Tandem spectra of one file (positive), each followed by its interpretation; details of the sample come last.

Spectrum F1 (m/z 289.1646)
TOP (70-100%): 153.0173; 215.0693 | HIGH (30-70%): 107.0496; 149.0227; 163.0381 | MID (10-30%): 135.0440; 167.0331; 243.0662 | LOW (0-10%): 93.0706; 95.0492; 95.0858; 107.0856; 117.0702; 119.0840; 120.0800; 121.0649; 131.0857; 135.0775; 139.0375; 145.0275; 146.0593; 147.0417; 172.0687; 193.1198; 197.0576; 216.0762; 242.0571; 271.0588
Fragments with one fitting formula: 131.0857 C10H11+, 117.0702 C9H9+, 107.0856 C8H11+, 93.0706 C7H9+. No confident formula. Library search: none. Elutes at 3.7 min.

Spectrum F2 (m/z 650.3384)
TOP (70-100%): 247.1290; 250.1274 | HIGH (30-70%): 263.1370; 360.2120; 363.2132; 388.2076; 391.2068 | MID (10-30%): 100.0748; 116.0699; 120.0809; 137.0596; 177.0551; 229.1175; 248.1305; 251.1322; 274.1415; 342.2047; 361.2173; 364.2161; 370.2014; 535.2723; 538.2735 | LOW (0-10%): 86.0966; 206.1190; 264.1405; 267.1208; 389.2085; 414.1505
C31H48N5O10+; most likely C31H47N5O10 as [M+H]+. No structure assigned. Confidence 0.77. Elutes at 3.8 min.
Peak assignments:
86.0966 C5H12N+
100.0748 C5H10NO+
116.0699 C5H10NO2+
120.0809 C8H10N+
137.0596 C8H9O2+
177.0551 C10H9O3+
229.1175 C10H17N2O4+
247.1290 C10H19N2O5+
263.1370 C14H19N2O3+
274.1415 C16H20NO3+
342.2047 C21H28NO3+
370.2014 C22H28NO4+
535.2723 C26H39N4O8+
538.2735 C26H40N3O9+

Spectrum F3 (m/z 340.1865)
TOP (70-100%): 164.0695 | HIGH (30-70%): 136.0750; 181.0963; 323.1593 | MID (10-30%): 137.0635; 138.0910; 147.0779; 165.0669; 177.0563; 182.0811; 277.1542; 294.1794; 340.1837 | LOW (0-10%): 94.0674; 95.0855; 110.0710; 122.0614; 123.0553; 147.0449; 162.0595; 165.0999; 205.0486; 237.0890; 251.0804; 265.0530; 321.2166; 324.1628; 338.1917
Tentative composition C16H26N3O5+. This scan alone may not settle the call. Confidence 0.80. Elutes at 3.8 min.
Peak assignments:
95.0855 C7H11+
110.0710 C5H8N3+
123.0553 C6H7N2O+
136.0750 C8H10NO+
138.0910 C8H12NO+
164.0695 C9H10NO2+
165.0999 C9H13N2O+
181.0963 C9H13N2O2+
182.0811 C9H12NO3+
277.1542 C15H21N2O3+ (loss of CH5NO2)
294.1794 C15H24N3O3+ (loss of CH2O2)
323.1593 C16H23N2O5+ (loss of NH3)
340.1837 C16H26N3O5+ precursor

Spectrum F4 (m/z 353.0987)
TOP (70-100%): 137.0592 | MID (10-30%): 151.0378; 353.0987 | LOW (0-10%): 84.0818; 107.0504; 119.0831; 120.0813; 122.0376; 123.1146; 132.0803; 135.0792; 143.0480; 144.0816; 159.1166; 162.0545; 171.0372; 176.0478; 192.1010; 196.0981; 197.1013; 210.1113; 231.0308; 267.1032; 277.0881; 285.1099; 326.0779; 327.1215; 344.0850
Tentative composition C18H18NaO6+. This ion alone may not settle the call. Confidence 0.77. Elutes at 3.8 min.
Peak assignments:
135.0792 C9H11O+
137.0592 C8H9O2+
143.0480 C10H7O+
151.0378 C8H7O3+
159.1166 C12H15+
353.0987 C18H18NaO6+ precursor

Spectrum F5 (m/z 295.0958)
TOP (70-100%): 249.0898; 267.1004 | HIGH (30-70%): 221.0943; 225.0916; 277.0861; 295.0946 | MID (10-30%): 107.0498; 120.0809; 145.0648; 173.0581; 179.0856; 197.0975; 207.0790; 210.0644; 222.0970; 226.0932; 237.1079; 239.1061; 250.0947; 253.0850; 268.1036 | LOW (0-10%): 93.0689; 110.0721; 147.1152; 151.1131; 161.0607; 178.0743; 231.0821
Precursor loses H2O to 277.0861, CO to 267.1004, CH2O2 to 249.0898, C2H2O3 to 221.0943. Fragments with one fitting formula: 120.0809 C8H10N+. No confident formula. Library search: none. Elutes at 3.8 min.

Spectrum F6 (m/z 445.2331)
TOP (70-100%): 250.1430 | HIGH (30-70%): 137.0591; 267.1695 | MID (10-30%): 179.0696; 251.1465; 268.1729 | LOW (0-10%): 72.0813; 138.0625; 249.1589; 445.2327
[M+H]+ of C24H32N2O6; best candidate, uncertain: JBIR-94, COc1cc(CCC(=O)NCCCCNC(=O)CCc2ccc(O)c(OC)c2)ccc1O. Class: Phenols. Confidence 0.67. Elutes at 3.9 min.
Peak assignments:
72.0813 C4H10N+
137.0591 C8H9O2+
179.0696 C10H11O3+
250.1430 C14H20NO3+
267.1695 C14H23N2O3+
445.2327 C24H33N2O6+ precursor
Ranked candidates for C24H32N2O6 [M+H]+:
67% JBIR-94, COc1cc(CCC(=O)NCCCCNC(=O)CCc2ccc(O)c(OC)c2)ccc1O
33% other

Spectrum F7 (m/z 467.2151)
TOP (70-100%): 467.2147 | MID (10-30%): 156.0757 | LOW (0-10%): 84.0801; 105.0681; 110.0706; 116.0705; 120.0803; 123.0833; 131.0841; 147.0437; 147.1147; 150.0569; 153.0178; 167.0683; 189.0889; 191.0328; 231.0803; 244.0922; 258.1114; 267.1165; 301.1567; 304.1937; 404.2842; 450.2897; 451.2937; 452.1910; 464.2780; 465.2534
C24H32N2NaO6+; most likely C24H32N2O6 as [M+Na]+. No structure assigned. Class: Phenols. This ion alone may not settle the call. Confidence 0.84. Elutes at 3.9 min.
Peak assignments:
84.0801 C5H10N+
116.0705 C5H10NO2+
120.0803 C8H10N+
131.0841 C10H11+
147.0437 C9H7O2+
153.0178 C7H5O4+
191.0328 C10H7O4+
231.0803 C17H11O+
244.0922 C12H15NNaO3+
258.1114 C15H16NO3+
467.2147 C24H32N2NaO6+ precursor

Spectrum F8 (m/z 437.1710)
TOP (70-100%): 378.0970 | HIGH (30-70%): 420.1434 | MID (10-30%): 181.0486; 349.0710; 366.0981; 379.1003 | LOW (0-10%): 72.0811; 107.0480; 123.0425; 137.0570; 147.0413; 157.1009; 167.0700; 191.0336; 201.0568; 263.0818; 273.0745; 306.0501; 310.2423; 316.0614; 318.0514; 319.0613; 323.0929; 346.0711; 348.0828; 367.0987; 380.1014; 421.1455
Precursor loses NH3 to 420.1434, C3H9N to 378.0970. Fragments with one fitting formula: 72.0811 C4H10N+. Tentative formulas, best first: C24H25N2O6+ (score 0.46, explains 92%); C19H30N2NaO6S+ (score 0.21, explains 95%). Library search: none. Elutes at 3.9 min.

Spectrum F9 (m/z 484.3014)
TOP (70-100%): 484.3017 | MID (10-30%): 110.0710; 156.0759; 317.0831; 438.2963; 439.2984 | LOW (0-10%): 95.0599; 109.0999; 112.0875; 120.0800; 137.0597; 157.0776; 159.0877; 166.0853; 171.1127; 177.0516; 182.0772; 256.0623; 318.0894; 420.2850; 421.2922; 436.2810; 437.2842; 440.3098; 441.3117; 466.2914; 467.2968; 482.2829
Precursor loses H2O to 466.2914, CO2 to 440.3098, CH2O2 to 438.2963, CH2O2 + H2O to 420.2850. Fragments with one fitting formula: 95.0599 C5H7N2+. Tentative formulas, best first: C24H42N3O7+ (score 0.31, explains 88%). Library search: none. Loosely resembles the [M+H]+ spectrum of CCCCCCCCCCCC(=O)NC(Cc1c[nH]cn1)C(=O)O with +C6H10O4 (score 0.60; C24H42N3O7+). Elutes at 3.9 min.

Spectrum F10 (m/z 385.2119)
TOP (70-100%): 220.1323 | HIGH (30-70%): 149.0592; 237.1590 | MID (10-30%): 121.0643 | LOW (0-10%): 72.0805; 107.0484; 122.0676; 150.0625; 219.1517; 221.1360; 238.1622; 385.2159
Composition C22H29N2O4+; not identified further. This scan alone may not settle the call. Confidence 0.98. Elutes at 4.0 min.
Peak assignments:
72.0805 C4H10N+
107.0484 C7H7O+
121.0643 C8H9O+
149.0592 C9H9O2+
220.1323 C13H18NO2+
237.1590 C13H21N2O2+

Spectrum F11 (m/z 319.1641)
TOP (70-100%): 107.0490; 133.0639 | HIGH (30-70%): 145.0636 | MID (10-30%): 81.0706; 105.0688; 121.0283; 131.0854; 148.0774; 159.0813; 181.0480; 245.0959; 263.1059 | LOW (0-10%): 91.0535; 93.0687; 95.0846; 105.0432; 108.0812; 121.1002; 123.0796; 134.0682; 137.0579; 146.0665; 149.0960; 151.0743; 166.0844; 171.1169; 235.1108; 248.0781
C17H23N2O4+; most likely C17H22N2O4 as [M+H]+. No structure assigned. This scan alone may not settle the call. Confidence 0.82. Elutes at 4.0 min.
Peak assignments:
81.0706 C6H9+
91.0535 C7H7+
93.0687 C7H9+
95.0846 C7H11+
105.0432 C6H5N2+
105.0688 C8H9+
107.0490 C7H7O+
108.0812 C7H10N+
121.0283 C7H5O2+
121.1002 C9H13+
123.0796 C8H11O+
131.0854 C10H11+
133.0639 C9H9O+
137.0579 C8H9O2+
145.0636 C10H9O+
149.0960 C10H13O+
151.0743 C9H11O2+
166.0844 C9H12NO2+
171.1169 C13H15+
181.0480 C9H9O4+

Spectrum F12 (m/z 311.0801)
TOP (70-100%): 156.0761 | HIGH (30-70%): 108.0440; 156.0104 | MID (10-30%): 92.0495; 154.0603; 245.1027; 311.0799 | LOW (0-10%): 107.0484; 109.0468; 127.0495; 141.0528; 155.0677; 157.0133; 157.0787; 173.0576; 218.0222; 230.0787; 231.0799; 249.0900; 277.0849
Likely Sulfadimethoxine, COc1cc(NS(=O)(=O)c2ccc(N)cc2)nc(OC)n1 (C12H14N4O4S, [M+H]+). Class: Benzene and substituted derivatives. Confidence 0.79. Elutes at 4.0 min.
Peak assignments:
92.0495 C6H6N+ (piece *c1ccc(N)cc1)
107.0484 C7H7O+
108.0440 C6H6NO+
127.0495 C5H7N2O2+
154.0603 C6H8N3O2+ (piece *Nc1cc(OC)nc(OC)n1)
156.0104 C6H6NO2S+ (piece *S(=O)(=O)c1ccc(N)cc1)
156.0761 C6H10N3O2+ (piece *Nc1cc(OC)nc(OC)n1)
218.0222 C6H8N3O4S+ (piece *S(=O)(=O)Nc1cc(OC)nc(OC)n1)
245.1027 C12H13N4O2+ (loss of H2O2S)
311.0799 C12H15N4O4S+ precursor
Ranked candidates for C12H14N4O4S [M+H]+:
79% Sulfadimethoxine, COc1cc(NS(=O)(=O)c2ccc(N)cc2)nc(OC)n1
9% sulphamoprine, COc1cc(OC)nc(NS(=O)(=O)c2ccc(N)cc2)n1
5% Sulfadoxine, COc1ncnc(NS(=O)(=O)c2ccc(N)cc2)c1OC
7% other

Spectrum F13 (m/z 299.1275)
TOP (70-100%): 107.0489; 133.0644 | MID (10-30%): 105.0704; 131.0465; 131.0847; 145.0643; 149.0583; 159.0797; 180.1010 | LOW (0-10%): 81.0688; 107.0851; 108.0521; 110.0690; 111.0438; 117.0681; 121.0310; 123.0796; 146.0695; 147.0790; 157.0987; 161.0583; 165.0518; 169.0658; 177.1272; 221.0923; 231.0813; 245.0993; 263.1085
Likely Enterolactone, O=C1OCC(Cc2cccc(O)c2)C1Cc1cccc(O)c1 (C18H18O4, [M+H]+). Confidence 0.82. Elutes at 4.0 min.
Peak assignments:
81.0688 C6H9+
105.0704 C8H9+
107.0489 C7H7O+ (piece *Cc1cccc(O)c1)
107.0851 C8H11+
111.0438 C6H7O2+
117.0681 C9H9+
123.0796 C8H11O+
131.0847 C10H11+
133.0644 C9H9O+
145.0643 C10H9O+
147.0790 C10H11O+
149.0583 C9H9O2+
159.0797 C11H11O+
161.0583 C10H9O2+
231.0813 C17H11O+ (loss of CH8O3)
Ranked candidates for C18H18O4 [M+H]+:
82% Enterolactone, O=C1OCC(Cc2cccc(O)c2)C1Cc1cccc(O)c1
4% 4,5-bis[(3-hydroxyphenyl)methyl]oxolan-3-one, O=C1COC(Cc2cccc(O)c2)C1Cc1cccc(O)c1
14% other

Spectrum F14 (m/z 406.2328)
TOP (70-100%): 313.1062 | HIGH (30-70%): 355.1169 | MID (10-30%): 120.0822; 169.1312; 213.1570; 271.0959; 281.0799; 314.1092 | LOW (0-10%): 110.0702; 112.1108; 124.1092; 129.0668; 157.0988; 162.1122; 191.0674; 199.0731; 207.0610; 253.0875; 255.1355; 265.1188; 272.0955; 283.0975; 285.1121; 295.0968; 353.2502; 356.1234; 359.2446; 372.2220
Composition C21H32N3O5+; not identified further. This scan alone may not settle the call. Much of the strong signal is not assigned to this ion. Elutes at 4.0 min.

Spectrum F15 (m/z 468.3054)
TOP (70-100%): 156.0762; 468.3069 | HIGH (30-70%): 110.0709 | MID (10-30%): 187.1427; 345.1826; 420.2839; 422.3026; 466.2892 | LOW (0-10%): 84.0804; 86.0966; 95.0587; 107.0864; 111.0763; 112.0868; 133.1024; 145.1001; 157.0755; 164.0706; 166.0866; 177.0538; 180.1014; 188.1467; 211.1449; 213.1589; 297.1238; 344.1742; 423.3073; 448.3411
Tentative composition C24H42N3O6+. Confidence 0.64. Elutes at 4.1 min.
Peak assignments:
86.0966 C5H12N+
95.0587 C5H7N2+
110.0709 C5H8N3+
112.0868 C5H10N3+
156.0762 C6H10N3O2+
157.0755 C10H9N2+
180.1014 C10H14NO2+
187.1427 C9H19N2O2+
213.1589 C11H21N2O2+
420.2839 C23H38N3O4+ (loss of CH4O2)
422.3026 C23H40N3O4+ (loss of CH2O2)
468.3069 C24H42N3O6+ precursor

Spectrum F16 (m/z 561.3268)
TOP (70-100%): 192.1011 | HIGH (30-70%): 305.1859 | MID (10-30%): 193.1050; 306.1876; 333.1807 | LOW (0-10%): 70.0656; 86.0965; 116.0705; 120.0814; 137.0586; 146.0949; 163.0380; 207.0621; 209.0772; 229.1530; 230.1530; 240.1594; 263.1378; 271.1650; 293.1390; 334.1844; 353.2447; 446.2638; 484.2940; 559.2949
Tentative composition C29H45N4O7+. Confidence 0.62. Elutes at 4.2 min.
Peak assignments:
116.0705 C5H10NO2+
137.0586 C8H9O2+
146.0949 C10H12N+
192.1011 C11H14NO2+
229.1530 C11H21N2O3+
263.1378 C14H19N2O3+
333.1807 C18H25N2O4+

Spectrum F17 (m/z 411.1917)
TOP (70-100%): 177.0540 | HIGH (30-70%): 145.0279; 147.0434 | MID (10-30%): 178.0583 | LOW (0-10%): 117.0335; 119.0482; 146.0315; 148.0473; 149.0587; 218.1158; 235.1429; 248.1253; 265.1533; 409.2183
Likely COc1cc(C=CC(=O)NCCCCNC(=O)C=Cc2ccc(O)cc2)ccc1O (C23H26N2O5, [M+H]+). Confidence 0.72. Elutes at 4.2 min.
Peak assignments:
117.0335 C8H5O+
145.0279 C9H5O2+
147.0434 C9H7O2+ coumaroyl acylium
149.0587 C9H9O2+
177.0540 C10H9O3+ feruloyl acylium
218.1158 C13H16NO2+ (piece *CCCCNC(=O)C=Cc1ccc(O)cc1)
235.1429 C13H19N2O2+ (piece *NCCCCNC(=O)C=Cc1ccc(O)cc1)
265.1533 C14H21N2O3+
Ranked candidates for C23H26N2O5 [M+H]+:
72% COc1cc(C=CC(=O)NCCCCNC(=O)C=Cc2ccc(O)cc2)ccc1O
4% Coumaroyl feruloylputrescine, COc1cc(C=CC(=O)N(CCCCN)C(=O)C=Cc2ccc(O)cc2)ccc1O
24% other

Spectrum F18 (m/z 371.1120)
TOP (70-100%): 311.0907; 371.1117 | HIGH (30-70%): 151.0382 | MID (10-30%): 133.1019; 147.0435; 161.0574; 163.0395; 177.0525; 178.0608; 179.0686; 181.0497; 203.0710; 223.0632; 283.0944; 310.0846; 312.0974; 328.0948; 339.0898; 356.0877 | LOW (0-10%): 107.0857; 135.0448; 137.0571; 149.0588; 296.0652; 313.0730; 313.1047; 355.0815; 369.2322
Tentative composition C20H19O7+. Confidence 0.80. Elutes at 4.2 min.
Peak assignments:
107.0857 C8H11+
133.1019 C10H13+
135.0448 C8H7O2+
147.0435 C9H7O2+
149.0588 C9H9O2+
151.0382 C8H7O3+
161.0574 C10H9O2+
163.0395 C9H7O3+
177.0525 C10H9O3+
179.0686 C10H11O3+
181.0497 C9H9O4+
203.0710 C12H11O3+
283.0944 C17H15O4+ (loss of C3H4O3)
311.0907 C18H15O5+ (loss of C2H4O2)
313.1047 C18H17O5+ (loss of C2H2O2)
355.0815 C19H15O7+ (loss of CH4)
371.1117 C20H19O7+ precursor

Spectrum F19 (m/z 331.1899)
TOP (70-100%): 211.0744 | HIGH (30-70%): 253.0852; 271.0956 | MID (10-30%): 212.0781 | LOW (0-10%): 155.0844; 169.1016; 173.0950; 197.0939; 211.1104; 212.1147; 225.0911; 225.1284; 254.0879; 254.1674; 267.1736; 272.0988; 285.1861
Composition C20H27O4+; not identified further. This scan alone may not settle the call. Much of the strong signal is not assigned to this ion. Elutes at 4.3 min.

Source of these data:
Sample origin: Mus musculus
MS platform: maXis
Preparation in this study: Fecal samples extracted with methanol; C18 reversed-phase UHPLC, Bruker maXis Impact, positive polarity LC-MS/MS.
Study design: Fecal metabolomics of mice to study how APE1 protects the digestive tract from DNA damage initiated by bacterial infection. Mouse groups (wild type, heterozygous, and other genotypes) were sampled at several weeks.
This injection: material: feces; method: C18 RP-UHPLC, positive mode, maXis Impact; extract: methanol
Study: SEED Mouse Fecal
Accession: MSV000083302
